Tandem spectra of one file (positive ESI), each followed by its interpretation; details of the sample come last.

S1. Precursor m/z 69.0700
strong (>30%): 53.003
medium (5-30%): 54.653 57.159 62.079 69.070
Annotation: Best ion formula, uncertain: C5H9+. A better scan would help confirm this. Retention time: 6.3 min.

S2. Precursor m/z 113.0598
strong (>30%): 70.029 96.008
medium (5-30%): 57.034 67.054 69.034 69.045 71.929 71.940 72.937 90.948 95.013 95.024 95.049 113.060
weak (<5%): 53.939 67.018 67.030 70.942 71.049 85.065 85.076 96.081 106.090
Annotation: Ion formula C6H9O2+; adduct and structure open. A better scan would help confirm this. Retention time: 6.3 min.

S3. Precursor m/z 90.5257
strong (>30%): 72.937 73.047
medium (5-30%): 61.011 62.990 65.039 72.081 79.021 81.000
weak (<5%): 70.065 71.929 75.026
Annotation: No annotation. Retention time: 6.4 min.

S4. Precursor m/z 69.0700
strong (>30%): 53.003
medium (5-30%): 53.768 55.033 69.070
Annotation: Best ion formula, uncertain: C5H9+. A better scan would help confirm this. Retention time: 6.4 min.

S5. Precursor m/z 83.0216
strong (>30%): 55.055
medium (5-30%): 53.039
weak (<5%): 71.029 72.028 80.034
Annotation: CH4N2NaO+; most likely CH4N2O as [M+Na]+. No structure assigned. Retention time: 6.4 min.

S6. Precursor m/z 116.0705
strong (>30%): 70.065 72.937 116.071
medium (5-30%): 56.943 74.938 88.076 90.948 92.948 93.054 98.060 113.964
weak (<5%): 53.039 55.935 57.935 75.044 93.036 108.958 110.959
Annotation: [M+H]+ of C5H9NO2, probably Proline, O=C(O)C1CCCN1. Retention time: 6.5 min.

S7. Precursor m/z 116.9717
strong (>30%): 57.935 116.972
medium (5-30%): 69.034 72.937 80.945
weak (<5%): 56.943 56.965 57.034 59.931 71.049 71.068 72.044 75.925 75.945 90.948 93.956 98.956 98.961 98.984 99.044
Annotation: Reads as inorganic or metal-containing ion. Confidence 0.80. Retention time: 6.5 min.

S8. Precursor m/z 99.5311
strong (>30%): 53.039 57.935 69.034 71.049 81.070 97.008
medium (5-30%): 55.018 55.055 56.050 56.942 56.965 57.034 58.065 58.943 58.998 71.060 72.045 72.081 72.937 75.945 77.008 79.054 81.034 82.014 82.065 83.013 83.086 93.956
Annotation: Not annotated. Retention time: 6.5 min.

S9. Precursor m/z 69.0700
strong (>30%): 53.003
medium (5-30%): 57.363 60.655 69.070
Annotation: Best ion formula, uncertain: C5H9+. A better scan would help confirm this. Retention time: 6.5 min.

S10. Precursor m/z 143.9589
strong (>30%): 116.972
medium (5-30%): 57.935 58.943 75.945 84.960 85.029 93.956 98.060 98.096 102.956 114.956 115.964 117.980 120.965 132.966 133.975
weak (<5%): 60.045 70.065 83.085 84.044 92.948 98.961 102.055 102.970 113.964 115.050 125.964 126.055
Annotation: Reads as inorganic or metal-containing ion. Confidence 0.80. Retention time: 6.5 min.

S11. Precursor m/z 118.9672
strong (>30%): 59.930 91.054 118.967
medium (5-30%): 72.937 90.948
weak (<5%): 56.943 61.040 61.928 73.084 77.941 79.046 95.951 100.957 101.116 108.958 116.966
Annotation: Reads as inorganic or metal-containing ion. Confidence 0.80. Retention time: 6.5 min.

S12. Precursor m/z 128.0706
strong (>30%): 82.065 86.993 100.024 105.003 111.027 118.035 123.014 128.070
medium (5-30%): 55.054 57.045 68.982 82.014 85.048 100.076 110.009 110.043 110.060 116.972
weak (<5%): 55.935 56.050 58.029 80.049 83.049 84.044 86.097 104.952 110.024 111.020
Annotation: Best ion formula, uncertain: C6H10NO2+. Retention time: 6.5 min.

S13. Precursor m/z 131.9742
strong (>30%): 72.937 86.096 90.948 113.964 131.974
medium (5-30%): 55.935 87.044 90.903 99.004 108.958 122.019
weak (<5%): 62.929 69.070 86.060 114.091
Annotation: Likely iron adduct ion: FeC2H6NO2+. Confidence 0.97. Retention time: 6.5 min.

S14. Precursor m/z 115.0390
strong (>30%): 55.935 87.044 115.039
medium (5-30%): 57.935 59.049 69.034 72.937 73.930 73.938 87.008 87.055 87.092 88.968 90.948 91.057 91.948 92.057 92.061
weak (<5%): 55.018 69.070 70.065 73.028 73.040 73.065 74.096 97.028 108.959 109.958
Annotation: C5H7O3+; most likely C5H6O3 as [M+H]+. No structure assigned. Some main peaks are unassigned, so the spectrum may be mixed. Retention time: 6.5 min.

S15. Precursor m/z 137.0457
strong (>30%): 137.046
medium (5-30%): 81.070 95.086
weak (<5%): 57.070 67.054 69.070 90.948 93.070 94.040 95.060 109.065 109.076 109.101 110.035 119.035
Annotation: C5H5N4O+; most likely C5H4N4O as [M+H]+. No structure assigned. Retention time: 6.5 min.

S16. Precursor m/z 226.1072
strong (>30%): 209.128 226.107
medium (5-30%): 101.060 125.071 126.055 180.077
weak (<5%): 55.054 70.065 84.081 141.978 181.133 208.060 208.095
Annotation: Best ion formula, uncertain: C11H16NO4+. This ion alone may not settle the call. Retention time: 6.6 min.

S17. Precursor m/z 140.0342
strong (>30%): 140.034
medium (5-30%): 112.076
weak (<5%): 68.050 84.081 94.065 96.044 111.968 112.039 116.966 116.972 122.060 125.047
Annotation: Ion formula C6H6NO3+; adduct and structure open. A better scan would help confirm this. Retention time: 6.6 min.

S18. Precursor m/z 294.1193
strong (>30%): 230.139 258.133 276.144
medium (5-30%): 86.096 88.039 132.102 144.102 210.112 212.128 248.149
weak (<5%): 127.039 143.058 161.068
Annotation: Best ion formula, uncertain: C11H20NO8+. Some main peaks are unassigned, so the spectrum may be mixed. Retention time: 6.7 min.

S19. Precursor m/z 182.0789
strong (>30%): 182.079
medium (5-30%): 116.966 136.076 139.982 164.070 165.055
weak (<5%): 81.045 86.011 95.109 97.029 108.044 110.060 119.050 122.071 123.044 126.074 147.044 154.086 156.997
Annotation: Ion formula C7H13NNaO3+; adduct and structure open. This ion alone may not settle the call. Retention time: 6.7 min.

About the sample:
Organism: Homo sapiens
Preparation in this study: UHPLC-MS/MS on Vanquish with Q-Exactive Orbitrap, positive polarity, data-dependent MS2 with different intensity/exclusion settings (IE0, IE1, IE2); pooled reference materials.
Sample: method: LC-MS/MS positive, data-dependent MS2 setting IE1; extract: lyophilized; treatment: omnivore diet; material: stool
Title: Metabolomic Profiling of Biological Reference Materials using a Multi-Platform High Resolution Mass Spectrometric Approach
Keywords: Metabolomics, Biofluid
MassIVE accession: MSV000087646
